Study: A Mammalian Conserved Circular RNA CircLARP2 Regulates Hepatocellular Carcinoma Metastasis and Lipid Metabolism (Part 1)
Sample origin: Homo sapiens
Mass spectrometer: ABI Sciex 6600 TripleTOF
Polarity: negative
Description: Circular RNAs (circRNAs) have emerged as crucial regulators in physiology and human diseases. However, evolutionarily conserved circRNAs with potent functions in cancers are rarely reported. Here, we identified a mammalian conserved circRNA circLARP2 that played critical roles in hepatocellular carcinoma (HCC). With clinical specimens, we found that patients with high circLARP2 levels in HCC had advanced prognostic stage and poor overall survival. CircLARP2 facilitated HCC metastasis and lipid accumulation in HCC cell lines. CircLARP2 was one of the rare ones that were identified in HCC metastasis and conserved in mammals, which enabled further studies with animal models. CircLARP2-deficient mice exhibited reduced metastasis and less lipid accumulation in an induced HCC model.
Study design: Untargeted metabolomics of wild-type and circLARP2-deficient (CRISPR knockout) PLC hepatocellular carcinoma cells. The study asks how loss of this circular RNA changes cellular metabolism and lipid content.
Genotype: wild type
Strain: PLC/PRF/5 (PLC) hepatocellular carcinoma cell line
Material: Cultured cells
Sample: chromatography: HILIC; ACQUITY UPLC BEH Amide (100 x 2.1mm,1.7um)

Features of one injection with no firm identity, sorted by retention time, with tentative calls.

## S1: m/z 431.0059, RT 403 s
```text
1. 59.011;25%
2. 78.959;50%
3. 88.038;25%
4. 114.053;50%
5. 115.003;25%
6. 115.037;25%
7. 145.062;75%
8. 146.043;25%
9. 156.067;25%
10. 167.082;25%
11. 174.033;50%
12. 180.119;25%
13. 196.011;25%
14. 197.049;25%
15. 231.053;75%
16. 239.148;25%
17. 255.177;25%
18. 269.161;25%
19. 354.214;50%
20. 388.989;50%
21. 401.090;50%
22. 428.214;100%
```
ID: Low-mass fragments fit 115.003 C4H3O4-. No formula scored well. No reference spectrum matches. The spectrum may be mixed.

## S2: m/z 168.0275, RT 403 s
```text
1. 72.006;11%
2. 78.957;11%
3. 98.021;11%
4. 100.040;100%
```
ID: Probably not a sample metabolite as such: salt cluster ion, C5H7NO4Na-.

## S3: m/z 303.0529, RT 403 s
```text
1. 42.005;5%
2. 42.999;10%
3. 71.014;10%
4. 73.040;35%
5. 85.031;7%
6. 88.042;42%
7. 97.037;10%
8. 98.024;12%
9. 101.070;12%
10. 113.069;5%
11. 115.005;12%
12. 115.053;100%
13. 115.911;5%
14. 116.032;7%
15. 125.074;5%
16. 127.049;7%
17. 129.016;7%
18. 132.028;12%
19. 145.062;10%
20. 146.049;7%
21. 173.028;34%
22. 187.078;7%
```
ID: Low-mass fragments fit 88.042 C3H6NO2-, 73.040 C2H5N2O-, 71.014 C3H3O2-. No formula scored well. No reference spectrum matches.

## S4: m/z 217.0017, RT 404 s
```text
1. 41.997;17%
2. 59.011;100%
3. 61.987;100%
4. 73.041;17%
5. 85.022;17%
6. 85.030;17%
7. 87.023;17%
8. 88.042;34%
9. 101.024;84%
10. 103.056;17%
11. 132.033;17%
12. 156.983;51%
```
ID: Low-mass fragments fit 85.030 C4H5O2-, 73.041 C2H5N2O-. No formula scored well. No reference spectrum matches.

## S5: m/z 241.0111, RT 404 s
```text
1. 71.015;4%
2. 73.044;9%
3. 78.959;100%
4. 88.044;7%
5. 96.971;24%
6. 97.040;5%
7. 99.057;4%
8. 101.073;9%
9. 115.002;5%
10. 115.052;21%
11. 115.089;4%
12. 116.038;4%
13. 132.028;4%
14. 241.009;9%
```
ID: C6H10O8P-; most likely C6H11O8P as [M-H]-. No structure assigned. A better scan would help confirm this.
Assigned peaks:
  78.959: O3P-
  96.971: H2O4P-
  241.009: C6H10O8P- (precursor)

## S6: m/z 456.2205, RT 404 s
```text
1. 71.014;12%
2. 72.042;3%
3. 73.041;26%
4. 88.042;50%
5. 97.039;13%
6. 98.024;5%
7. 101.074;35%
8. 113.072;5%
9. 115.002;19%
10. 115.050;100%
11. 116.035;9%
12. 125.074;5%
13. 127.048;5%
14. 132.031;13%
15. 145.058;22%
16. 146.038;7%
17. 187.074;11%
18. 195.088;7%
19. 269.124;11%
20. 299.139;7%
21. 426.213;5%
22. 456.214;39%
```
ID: Low-mass fragments fit 116.035 C4H6NO3-, 115.050 C4H7N2O2-, 113.072 C5H9N2O-, 88.042 C3H6NO2-, 73.041 C2H5N2O-, 71.014 C3H3O2-. No formula scored well. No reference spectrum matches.

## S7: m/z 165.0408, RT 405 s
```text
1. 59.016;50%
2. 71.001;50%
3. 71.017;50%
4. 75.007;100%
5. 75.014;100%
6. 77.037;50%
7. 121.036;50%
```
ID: C5H9O6-; most likely C5H10O6 as [M-H]-. No structure assigned. Some main peaks are unassigned, so the spectrum may be mixed.

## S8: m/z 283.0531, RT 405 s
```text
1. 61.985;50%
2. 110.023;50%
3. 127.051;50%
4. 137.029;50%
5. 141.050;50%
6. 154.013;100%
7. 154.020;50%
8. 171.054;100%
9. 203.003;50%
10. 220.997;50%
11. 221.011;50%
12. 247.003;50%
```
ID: Tentative composition C9H12N2NaO7-. Another ion of the same compound would help confirm this. The spectrum may be mixed.
Assigned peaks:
  110.023: C3H5NNaO2-
  127.051: C5H7N2O2-
  141.050: C2H9N2O5-
  154.013: C4H5NNaO4-
  171.054: C8H8N2NaO-
